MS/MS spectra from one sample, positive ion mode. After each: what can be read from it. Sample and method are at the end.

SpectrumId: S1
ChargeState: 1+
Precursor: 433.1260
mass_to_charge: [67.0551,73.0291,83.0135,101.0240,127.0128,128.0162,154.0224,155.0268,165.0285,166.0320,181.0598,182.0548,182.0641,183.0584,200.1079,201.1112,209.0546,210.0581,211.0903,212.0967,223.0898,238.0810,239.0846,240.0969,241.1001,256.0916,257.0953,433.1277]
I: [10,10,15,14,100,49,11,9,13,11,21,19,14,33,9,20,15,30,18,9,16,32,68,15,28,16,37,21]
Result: Precursor loses C6H8O6 to 257.0953. By mass alone: 101.0240 C4H5O3+, 83.0135 C4H3O2+, 73.0291 C3H5O2+, 67.0551 C5H7+. Retention 2.5 min.

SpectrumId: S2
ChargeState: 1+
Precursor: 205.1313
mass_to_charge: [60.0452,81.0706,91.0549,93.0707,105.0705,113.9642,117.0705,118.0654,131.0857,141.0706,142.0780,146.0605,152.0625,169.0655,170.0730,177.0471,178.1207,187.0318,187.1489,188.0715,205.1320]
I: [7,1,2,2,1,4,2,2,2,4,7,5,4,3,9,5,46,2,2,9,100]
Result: Ion formula probably C10H18N2NaO+. A better scan would help confirm this. Retention 2.6 min.
Annotated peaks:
  205.1320 precursor
  178.1207 C9H17NNaO+
  131.0857 C10H11+
  118.0654 C8H8N+
  91.0549 C7H7+
  60.0452 C2H6NO+

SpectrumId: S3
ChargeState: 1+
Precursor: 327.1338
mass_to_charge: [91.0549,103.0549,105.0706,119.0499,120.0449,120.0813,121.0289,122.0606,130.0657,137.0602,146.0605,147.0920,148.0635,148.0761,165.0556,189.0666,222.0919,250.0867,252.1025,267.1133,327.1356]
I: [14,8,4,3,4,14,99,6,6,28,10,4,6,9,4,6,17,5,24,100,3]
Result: Ion formula probably C18H19N2O4+. Retention 2.6 min.
Annotated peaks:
  327.1356 precursor
  267.1133 C16H15N2O2+
  252.1025 C16H14NO2+
  250.0867 C16H12NO2+
  222.0919 C15H12NO+
  189.0666 C10H9N2O2+
  165.0556 C9H9O3+
  148.0761 C9H10NO+
  146.0605 C9H8NO+
  137.0602 C8H9O2+
  130.0657 C9H8N+
  122.0606 C7H8NO+
  121.0289 C7H5O2+
  120.0813 C8H10N+
  120.0449 C7H6NO+
  105.0706 C8H9+
  103.0549 C8H7+
  91.0549 C7H7+

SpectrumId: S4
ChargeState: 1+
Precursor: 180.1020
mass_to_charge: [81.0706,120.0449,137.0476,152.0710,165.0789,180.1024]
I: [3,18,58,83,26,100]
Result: Tentatively ethyl 4-(methylamino)benzoate, CCOC(=O)c1ccc(NC)cc1 (C10H13NO2, [M+H]+). Retention 2.7 min.
Annotated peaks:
  180.1024 precursor
  165.0789 C9H11NO2+•
  152.0710 C8H10NO2+
  137.0476 C7H7NO2+•
  120.0449 C7H6NO+
Chance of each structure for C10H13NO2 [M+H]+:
  ethyl 4-(methylamino)benzoate, CCOC(=O)c1ccc(NC)cc1, p=0.54
  not listed, p=0.46

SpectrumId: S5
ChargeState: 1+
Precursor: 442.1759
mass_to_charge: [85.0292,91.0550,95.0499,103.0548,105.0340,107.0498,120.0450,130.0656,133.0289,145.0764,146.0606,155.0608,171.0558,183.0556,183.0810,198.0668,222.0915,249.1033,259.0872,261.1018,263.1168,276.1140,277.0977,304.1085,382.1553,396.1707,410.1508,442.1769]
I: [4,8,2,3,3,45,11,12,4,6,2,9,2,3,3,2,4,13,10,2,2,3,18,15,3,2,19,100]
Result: Ion C26H24N3O4+, likely [M+H]+ of C26H23N3O4; structure open. Retention 2.7 min.
Annotated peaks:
  442.1769 precursor
  410.1508 C25H20N3O3+
  304.1085 C18H14N3O2+
  277.0977 C17H13N2O2+
  276.1140 C17H14N3O+
  259.0872 C17H11N2O+
  249.1033 C16H13N2O+
  198.0668 C11H8N3O+
  183.0810 C13H11O+
  183.0556 C11H7N2O+
  171.0558 C10H7N2O+
  155.0608 C10H7N2+
  146.0606 C9H8NO+
  145.0764 C9H9N2+
  133.0289 C8H5O2+
  130.0656 C9H8N+
  120.0450 C7H6NO+
  107.0498 C7H7O+
  105.0340 C7H5O+
  103.0548 C8H7+
  95.0499 C6H7O+
  91.0550 C7H7+
  85.0292 C4H5O2+

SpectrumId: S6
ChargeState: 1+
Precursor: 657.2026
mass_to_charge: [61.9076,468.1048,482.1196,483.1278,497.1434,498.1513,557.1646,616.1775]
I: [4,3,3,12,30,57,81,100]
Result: Tentative formulas, best first: C42H29N2O6+ (score 0.17, explains 92%). Retention 2.7 min.

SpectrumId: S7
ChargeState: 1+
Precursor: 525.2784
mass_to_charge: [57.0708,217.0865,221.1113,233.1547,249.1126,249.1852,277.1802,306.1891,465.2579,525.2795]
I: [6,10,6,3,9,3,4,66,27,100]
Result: Tentative formulas, best first: C30H41N2O4S+ (score 0.38, explains 93%). By mass alone: 57.0708 C4H9+. Retention 2.8 min.

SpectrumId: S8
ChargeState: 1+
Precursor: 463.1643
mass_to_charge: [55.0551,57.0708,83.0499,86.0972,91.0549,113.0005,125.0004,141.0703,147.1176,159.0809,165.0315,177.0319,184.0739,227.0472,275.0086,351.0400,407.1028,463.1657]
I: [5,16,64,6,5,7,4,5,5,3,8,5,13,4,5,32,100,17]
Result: Ion C20H33O8P2+, likely [M+H]+ of C20H32O8P2; structure open. Retention 2.9 min.
Annotated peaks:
  463.1657 precursor
  407.1028 C16H25O8P2+
  351.0400 C12H17O8P2+
  275.0086 C6H13O8P2+
  184.0739 C9H12O4+•
  177.0319 C6H10O4P+
  165.0315 C5H10O4P+
  147.1176 C11H15+
  141.0703 C11H9+
  125.0004 C2H6O4P+
  113.0005 CH6O4P+
  91.0549 C7H7+
  83.0499 C5H7O+
  57.0708 C4H9+
  55.0551 C4H7+
Chance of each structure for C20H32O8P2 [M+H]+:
  COP1(=O)OCC2(CO1)COP(=O)(Oc1ccc(C(C)(C)C)cc1C(C)(C)C)OC2 (in silico), p=0.16
  not listed, p=0.84

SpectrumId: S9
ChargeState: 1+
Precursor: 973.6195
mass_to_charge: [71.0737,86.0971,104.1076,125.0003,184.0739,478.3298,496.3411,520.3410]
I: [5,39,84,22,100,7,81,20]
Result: By mass alone: 104.1076 C5H14NO+, 86.0971 C5H12N+. Often a marker: 104.1076 (choline); isomers are possible. Retention 2.9 min.

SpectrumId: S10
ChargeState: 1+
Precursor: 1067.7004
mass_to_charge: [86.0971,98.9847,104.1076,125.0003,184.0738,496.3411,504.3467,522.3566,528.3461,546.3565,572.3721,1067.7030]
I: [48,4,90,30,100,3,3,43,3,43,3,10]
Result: By mass alone: 104.1076 C5H14NO+, 86.0971 C5H12N+. Often a marker: 104.1076 (choline); isomers are possible. Retention 3.0 min.

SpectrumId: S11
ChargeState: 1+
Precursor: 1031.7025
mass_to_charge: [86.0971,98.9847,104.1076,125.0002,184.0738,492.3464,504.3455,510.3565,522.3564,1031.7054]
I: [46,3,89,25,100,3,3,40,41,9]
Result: By mass alone: 104.1076 C5H14NO+, 86.0971 C5H12N+. Often a marker: 104.1076 (choline); isomers are possible. Retention 3.0 min.

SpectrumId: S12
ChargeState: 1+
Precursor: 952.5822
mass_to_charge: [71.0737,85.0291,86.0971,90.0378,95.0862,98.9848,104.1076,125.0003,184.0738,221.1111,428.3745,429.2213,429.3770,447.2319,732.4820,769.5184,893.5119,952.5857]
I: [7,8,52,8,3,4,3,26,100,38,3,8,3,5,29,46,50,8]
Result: Precursor loses C3H9N to 893.5119. By mass alone: 86.0971 C5H12N+, 85.0291 C4H5O2+. Retention 3.0 min.

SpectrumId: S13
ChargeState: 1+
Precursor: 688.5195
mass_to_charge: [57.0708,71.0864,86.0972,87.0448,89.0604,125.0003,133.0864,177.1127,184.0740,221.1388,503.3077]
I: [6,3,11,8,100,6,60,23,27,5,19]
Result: Ion C34H74NO12+, likely [M+NH4]+ of C34H70O12; structure open. Retention 3.1 min.
Annotated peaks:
  503.3077 C22H47O12+
  221.1388 C10H21O5+
  184.0740 C9H12O4+•
  177.1127 C8H17O4+
  133.0864 C6H13O3+
  89.0604 C4H9O2+
  87.0448 C4H7O2+
  57.0708 C4H9+
Chance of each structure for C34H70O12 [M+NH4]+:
  CCCCCCCCCCCCOCCOCCOCCOCCOCCOCCOCCOCCOCCOCCOCCO, p=0.36
  CCCCCCCCCCC(C)OCCOCCOCCOCCOCCOCCOCCOCCOCCOCCOCCO (in silico), p=0.04
  not listed, p=0.60

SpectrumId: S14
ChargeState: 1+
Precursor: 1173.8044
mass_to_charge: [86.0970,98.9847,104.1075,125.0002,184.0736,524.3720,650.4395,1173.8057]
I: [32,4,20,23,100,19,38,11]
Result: By mass alone: 104.1075 C5H14NO+, 86.0970 C5H12N+. Often a marker: 104.1075 (choline); isomers are possible. Retention 3.1 min.

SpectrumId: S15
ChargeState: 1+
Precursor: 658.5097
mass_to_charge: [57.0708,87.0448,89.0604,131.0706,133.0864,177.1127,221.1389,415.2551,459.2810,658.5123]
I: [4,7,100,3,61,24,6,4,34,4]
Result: Ion C33H72NO11+, likely [M+NH4]+ of C33H68O11; structure open. Class: Organooxygen compounds. Retention 3.1 min.
Annotated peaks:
  658.5123 precursor
  459.2810 C20H43O11+
  221.1389 C10H21O5+
  177.1127 C8H17O4+
  133.0864 C6H13O3+
  89.0604 C4H9O2+
  87.0448 C4H7O2+
  57.0708 C4H9+
Chance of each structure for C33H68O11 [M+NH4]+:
  C13-Alcohol-10-ethoxylate, CCCCCCCCCCCCCOCCOCCOCCOCCOCCOCCOCCOCCOCCOCCO, p=0.23
  CCCCCCCCCCCC(C)OCCOCCOCCOCCOCCOCCOCCOCCOCCOCCO, p=0.20
  CC(C)CCCCCCCCCCOCCOCCOCCOCCOCCOCCOCCOCCOCCOCCO, p=0.05
  not listed, p=0.52

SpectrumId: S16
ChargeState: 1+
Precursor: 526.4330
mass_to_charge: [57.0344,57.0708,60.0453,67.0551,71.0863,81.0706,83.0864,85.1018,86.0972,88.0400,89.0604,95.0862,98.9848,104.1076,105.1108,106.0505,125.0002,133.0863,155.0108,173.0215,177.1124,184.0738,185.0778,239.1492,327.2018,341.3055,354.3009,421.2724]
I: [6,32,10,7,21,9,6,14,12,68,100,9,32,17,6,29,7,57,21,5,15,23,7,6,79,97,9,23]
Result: Ion formula probably C27H60NO8+. Retention 3.2 min.
Annotated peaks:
  184.0738 C9H12O4+•
  95.0862 C7H11+
  85.1018 C6H13+
  83.0864 C6H11+
  81.0706 C6H9+
  71.0863 C5H11+
  67.0551 C5H7+
  57.0708 C4H9+
  57.0344 C3H5O+

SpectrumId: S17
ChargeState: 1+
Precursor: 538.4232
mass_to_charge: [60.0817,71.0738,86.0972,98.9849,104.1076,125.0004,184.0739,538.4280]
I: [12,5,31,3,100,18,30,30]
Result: Ion C28H61NO6P+, likely [M+H]+ of C28H60NO6P; structure open. Class: Glycerophospholipids. Retention 3.2 min.
Annotated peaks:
  538.4280 precursor
  184.0739 C5H15NO4P+
  125.0004 C2H6O4P+
  104.1076 C5H14NO+
  86.0972 C5H12N+
  60.0817 C3H10N+

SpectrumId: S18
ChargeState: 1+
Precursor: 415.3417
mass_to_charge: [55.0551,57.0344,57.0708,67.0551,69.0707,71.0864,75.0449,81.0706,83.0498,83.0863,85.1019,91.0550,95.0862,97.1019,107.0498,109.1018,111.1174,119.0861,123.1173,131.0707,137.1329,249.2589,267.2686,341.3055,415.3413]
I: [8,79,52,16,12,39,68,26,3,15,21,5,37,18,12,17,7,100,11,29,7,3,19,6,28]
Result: Ion C24H47O5+, likely [M+H]+ of C24H46O5; structure open. Class: Glycerolipids. Retention 3.3 min.
Annotated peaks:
  415.3413 precursor
  267.2686 C18H35O+
  137.1329 C10H17+
  131.0707 C6H11O3+
  123.1173 C9H15+
  119.0861 C9H11+
  111.1174 C8H15+
  109.1018 C8H13+
  107.0498 C7H7O+
  97.1019 C7H13+
  95.0862 C7H11+
  91.0550 C7H7+
  85.1019 C6H13+
  83.0863 C6H11+
  81.0706 C6H9+
  75.0449 C3H7O2+
  71.0864 C5H11+
  69.0707 C5H9+
  67.0551 C5H7+
  57.0708 C4H9+
  57.0344 C3H5O+
  55.0551 C4H7+
Chance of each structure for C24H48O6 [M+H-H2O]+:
  3-(2,3-Dihydroxypropoxy)-2-hydroxypropyl stearate, CCCCCCCCCCCCCCCCCC(=O)OCC(O)COCC(O)CO, p=0.11
  [2-(2,3-dihydroxypropoxy)-3-hydroxypropyl] octadecanoate, CCCCCCCCCCCCCCCCCC(=O)OCC(CO)OCC(O)CO, p=0.03
  not listed, p=0.86

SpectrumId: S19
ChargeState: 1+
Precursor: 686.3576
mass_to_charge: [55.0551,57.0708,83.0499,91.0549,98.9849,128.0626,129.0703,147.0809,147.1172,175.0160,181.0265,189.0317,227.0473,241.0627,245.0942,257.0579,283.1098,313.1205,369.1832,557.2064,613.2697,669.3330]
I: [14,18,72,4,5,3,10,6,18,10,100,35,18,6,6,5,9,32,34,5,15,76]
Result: Ion formula probably C34H58NO9P2+. Retention 3.3 min.
Annotated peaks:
  669.3330 C34H55O9P2+
  369.1832 C19H30O5P+
  313.1205 C15H22O5P+
  283.1098 C14H20O4P+
  257.0579 C11H14O5P+
  245.0942 C11H18O4P+
  227.0473 C10H12O4P+
  189.0317 C7H10O4P+
  181.0265 C5H10O5P+
  175.0160 C6H8O4P+
  147.1172 C11H15+
  147.0809 C10H11O+
  129.0703 C10H9+
  98.9849 H4O4P+
  91.0549 C7H7+
  83.0499 C5H7O+
  57.0708 C4H9+
  55.0551 C4H7+
Chance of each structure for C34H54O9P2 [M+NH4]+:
  COP(=O)(OCC1(CO)COP(=O)(Oc2ccc(C(C)(C)C)cc2C(C)(C)C)OC1)Oc1ccc(C(C)(C)C)cc1C(C)(C)C (in silico), p=0.11
  not listed, p=0.89

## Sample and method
Organism or sample type: Mus musculus
Acquired on: Q Exactive Plus
Run details: extract: methanol-water then dichloromethane-methanol; method: C8 reverse phase, positive polarity, ddMS2, Q Exactive Plus; latitude and longitude as deposited: 35.19 N, 97.44 W; health: healthy; material: plasma; treatment: uninfected control
Dataset: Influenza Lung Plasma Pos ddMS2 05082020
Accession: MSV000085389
